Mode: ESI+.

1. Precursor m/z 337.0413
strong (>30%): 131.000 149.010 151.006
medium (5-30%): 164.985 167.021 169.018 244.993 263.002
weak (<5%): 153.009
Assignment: Reads as metal adduct ion. tR 0.1 min.

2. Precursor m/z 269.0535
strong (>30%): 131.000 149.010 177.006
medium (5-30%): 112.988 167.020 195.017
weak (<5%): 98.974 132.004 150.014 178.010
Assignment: Reads as metal adduct ion. tR 0.1 min.

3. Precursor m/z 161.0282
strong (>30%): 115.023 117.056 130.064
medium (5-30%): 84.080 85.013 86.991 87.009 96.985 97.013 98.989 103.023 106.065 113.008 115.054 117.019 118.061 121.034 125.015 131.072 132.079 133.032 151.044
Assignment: Mass differences fit CO to 133.032. By mass alone: 115.054 C9H7+. No formula scored well. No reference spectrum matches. tR 0.2 min.

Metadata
Acquired on: maXis
Study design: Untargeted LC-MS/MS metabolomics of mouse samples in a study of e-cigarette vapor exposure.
Run type: blank
Method: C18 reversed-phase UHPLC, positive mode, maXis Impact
Project: SEED - - E-cig
